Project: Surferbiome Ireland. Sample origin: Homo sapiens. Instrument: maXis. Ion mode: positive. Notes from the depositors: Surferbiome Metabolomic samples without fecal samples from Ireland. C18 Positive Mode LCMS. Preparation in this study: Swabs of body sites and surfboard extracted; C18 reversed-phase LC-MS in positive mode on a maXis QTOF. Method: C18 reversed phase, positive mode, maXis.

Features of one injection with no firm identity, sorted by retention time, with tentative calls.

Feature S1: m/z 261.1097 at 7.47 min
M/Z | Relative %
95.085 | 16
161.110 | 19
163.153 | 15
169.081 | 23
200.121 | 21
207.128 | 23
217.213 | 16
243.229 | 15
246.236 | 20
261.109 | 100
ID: Best ion formula, uncertain: C13H18NaO4+. Another ion of the same compound would help confirm this. Some main peaks are unassigned, so the spectrum may be mixed.

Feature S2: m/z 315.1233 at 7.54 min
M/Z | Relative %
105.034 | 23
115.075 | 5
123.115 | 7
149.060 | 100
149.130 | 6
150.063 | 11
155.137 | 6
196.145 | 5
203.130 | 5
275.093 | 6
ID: [M+H]+ of C18H18O5; a weak lead is Diethylene glycol dibenzoate, O=C(OCCOCCOC(=O)c1ccccc1)c1ccccc1 or something close to it. Estimated probability 0.64.
Peak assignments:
105.034 C7H5O+
115.075 C6H11O2+
149.060 C9H9O2+
275.093 C15H15O5+ (C3H4 lost)
Ranked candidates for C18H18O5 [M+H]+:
Diethylene glycol dibenzoate, O=C(OCCOCCOC(=O)c1ccccc1)c1ccccc1 0.43
not listed 0.57

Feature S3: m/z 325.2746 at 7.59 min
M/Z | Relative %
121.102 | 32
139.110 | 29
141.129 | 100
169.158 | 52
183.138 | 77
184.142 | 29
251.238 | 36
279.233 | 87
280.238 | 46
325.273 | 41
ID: Ion formula C20H37O3+; adduct and structure open.

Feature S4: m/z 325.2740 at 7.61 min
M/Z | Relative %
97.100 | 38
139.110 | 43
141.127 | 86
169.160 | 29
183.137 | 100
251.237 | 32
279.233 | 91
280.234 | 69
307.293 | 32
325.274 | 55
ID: Ion formula C20H37O3+; adduct and structure open.

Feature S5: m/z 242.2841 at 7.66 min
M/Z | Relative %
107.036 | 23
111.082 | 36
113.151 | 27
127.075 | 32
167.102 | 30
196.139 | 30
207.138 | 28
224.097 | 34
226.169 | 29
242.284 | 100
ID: Best ion formula, uncertain: C16H36N+. Some main peaks are unassigned, so the spectrum may be mixed.

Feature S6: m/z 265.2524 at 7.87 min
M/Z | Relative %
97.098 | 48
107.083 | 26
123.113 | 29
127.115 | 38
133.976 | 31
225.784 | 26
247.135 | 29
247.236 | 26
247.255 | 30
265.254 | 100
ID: Best ion formula, uncertain: C18H33O+. Some main peaks are unassigned, so the spectrum may be mixed.

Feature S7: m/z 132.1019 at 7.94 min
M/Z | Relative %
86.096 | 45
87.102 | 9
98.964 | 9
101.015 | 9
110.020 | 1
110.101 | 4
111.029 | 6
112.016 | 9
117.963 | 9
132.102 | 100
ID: Likely formula C6H13NO2 ([M+H]+, ion C6H14NO2+).

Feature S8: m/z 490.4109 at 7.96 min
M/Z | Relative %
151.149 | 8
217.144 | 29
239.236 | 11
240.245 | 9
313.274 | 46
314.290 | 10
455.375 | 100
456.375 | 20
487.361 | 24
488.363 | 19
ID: Best ion formula, uncertain: C27H56NO6+.
Peak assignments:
217.144 C11H21O4+
239.236 C16H31O+
313.274 C19H37O3+
455.375 C27H51O5+ (H2O + NH3 lost)

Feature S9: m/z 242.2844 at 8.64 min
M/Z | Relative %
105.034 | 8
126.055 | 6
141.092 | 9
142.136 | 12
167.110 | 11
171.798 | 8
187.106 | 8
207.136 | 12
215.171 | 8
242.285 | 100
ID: Best ion formula, uncertain: C16H36N+.

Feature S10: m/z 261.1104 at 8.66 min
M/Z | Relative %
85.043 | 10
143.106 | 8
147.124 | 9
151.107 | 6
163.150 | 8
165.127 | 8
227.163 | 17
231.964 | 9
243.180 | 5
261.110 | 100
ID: Best ion formula, uncertain: C13H18NaO4+. Another ion of the same compound would help confirm this.

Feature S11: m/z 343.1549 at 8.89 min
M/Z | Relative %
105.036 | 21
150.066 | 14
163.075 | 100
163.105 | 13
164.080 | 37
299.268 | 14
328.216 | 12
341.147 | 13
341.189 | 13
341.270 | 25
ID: Likely Di(propylene glycol) dibenzoate, CC(COCC(C)OC(=O)c1ccccc1)OC(=O)c1ccccc1 or a close isomer (C20H22O5, [M+H]+). Some main peaks are unassigned, so the spectrum may be mixed.

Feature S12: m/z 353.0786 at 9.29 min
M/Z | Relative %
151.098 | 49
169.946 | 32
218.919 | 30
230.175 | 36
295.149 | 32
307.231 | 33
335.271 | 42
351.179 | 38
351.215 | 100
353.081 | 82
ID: Best ion formula, uncertain: C18H18KO5+. Another ion of the same compound would help confirm this. Some main peaks are unassigned, so the spectrum may be mixed.

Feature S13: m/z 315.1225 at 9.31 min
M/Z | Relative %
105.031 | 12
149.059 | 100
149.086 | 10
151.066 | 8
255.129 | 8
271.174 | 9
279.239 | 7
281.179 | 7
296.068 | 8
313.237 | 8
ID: [M+H]+ of C18H18O5; best candidate, uncertain: Diethylene glycol dibenzoate, O=C(OCCOCCOC(=O)c1ccccc1)c1ccccc1. Estimated probability 0.57.
Peak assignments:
149.059 C9H9O2+
Ranked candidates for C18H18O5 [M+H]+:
Diethylene glycol dibenzoate, O=C(OCCOCCOC(=O)c1ccccc1)c1ccccc1 0.57
not listed 0.43

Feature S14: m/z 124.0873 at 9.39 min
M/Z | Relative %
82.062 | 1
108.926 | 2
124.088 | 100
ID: Best ion formula, uncertain: C6H10N3+. A better scan would help confirm this.

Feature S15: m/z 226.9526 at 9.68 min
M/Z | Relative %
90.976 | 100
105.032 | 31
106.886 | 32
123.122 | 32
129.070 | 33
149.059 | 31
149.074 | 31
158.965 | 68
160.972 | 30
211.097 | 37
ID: Likely inorganic or metal-containing ion. A better scan would help confirm this. Estimated probability 0.74.

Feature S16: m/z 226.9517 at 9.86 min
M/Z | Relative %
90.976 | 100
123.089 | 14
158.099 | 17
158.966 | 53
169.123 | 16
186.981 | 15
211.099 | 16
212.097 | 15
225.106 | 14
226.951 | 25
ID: Likely salt cluster ion: C3HO4F3Na3+. A better scan would help confirm this. Estimated probability 0.95.
